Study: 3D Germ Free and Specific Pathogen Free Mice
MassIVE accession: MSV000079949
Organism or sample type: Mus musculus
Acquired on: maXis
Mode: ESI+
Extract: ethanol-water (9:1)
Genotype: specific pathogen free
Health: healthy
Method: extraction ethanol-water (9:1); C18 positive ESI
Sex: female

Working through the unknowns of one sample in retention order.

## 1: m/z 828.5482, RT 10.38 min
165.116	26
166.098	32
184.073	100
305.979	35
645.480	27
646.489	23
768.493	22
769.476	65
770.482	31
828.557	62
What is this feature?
Tentatively the lipid PC 40:9 (C48H78NO8P, [M+H]+). This scan alone may not settle the call. Estimated probability 0.63.
Peak formulas, by exact mass: 165.116 C10H15NO+•; 184.073 C5H15NO4P+; 768.493 C45H71NO7P+ (loss of C3H8O); 769.476 C45H70O8P+ (loss of C3H9N); 828.557 precursor

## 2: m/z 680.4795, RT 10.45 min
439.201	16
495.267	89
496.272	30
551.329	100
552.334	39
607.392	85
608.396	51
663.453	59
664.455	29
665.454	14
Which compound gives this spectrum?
[M+NH4]+ of C42H63O4P, probably Tris(2,4-di-tert-butylphenyl)phosphate, CC(C)(C)c1ccc(OP(=O)(Oc2ccc(C(C)(C)C)cc2C(C)(C)C)Oc2ccc(C(C)(C)C)cc2C(C)(C)C)c(C(C)(C)C)c1. Estimated probability 0.81.
Peak formulas, by exact mass: 439.201 C26H32O4P+; 495.267 C30H40O4P+ (loss of C12H27N); 551.329 C34H48O4P+ (loss of C8H19N); 607.392 C38H56O4P+ (loss of C4H11N); 608.396 C38H57O4P+•; 663.453 C42H64O4P+ (loss of NH3); 665.454 C41H64NO4P+•
Candidates for C42H63O4P [M+NH4]+, with the chance of each: Tris(2,4-di-tert-butylphenyl)phosphate, CC(C)(C)c1ccc(OP(=O)(Oc2ccc(C(C)(C)C)cc2C(C)(C)C)Oc2ccc(C(C)(C)C)cc2C(C)(C)C)c(C(C)(C)C)c1, p=0.81; not listed, p=0.19

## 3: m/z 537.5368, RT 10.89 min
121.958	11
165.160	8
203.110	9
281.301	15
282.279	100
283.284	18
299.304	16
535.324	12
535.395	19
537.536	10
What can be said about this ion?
Best ion formula, uncertain: C34H69N2O2+. Estimated probability 0.57.
Peak formulas, by exact mass: 282.279 C18H36NO+; 299.304 C18H39N2O+; 537.536 precursor
Candidates for C34H68N2O2 [M+H]+, with the chance of each: N-[2-(hexadecanoylamino)ethyl]hexadecanamide, CCCCCCCCCCCCCCCC(=O)NCCNC(=O)CCCCCCCCCCCCCCC, p=0.36; not listed, p=0.64

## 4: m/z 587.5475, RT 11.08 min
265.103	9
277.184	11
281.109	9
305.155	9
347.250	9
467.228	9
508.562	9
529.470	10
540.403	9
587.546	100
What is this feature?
Best ion formula, uncertain: C36H72N2NaO2+. Another ion of the same compound would help confirm this.

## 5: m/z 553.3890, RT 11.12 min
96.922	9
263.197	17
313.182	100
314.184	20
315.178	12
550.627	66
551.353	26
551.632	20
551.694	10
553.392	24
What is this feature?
Best ion formula, uncertain: C33H54NaO5+. This scan alone may not settle the call.

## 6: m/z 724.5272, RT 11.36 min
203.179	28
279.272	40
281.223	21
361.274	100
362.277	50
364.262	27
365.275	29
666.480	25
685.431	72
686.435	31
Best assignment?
The ion is C41H75NO7P+.

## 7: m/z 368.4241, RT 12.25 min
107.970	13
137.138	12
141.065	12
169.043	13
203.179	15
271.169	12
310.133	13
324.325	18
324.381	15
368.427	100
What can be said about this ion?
Best ion formula, uncertain: C25H54N+. This scan alone may not settle the call. Some main peaks are unassigned, so the spectrum may be mixed.

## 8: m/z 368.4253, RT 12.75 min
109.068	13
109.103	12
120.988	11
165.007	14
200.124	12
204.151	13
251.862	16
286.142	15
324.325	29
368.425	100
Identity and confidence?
Best ion formula, uncertain: C25H54N+. Some main peaks are unassigned, so the spectrum may be mixed.

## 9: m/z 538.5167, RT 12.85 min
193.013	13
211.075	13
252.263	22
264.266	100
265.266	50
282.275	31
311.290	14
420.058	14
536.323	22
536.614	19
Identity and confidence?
Best ion formula, uncertain: C34H68NO3+. Some main peaks are unassigned, so the spectrum may be mixed.

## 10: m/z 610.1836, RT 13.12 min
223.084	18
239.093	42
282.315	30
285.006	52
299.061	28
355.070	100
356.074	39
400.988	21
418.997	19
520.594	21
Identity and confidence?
Likely siloxane background ion. This scan alone may not settle the call. Estimated probability 0.93.

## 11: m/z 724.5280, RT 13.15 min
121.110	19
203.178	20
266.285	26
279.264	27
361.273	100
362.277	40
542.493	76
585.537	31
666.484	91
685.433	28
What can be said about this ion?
Best ion formula, uncertain: C41H75NO7P+.

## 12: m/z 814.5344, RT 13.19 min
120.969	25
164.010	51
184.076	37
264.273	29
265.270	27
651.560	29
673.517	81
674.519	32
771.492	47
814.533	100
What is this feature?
Best ion formula, uncertain: C45H78NNaO8P+. Estimated probability 0.57.
Peak formulas, by exact mass: 120.969 C2H2O4P+; 184.076 C12H10NO+; 771.492 C43H73NaO8P+ (loss of C2H5N)
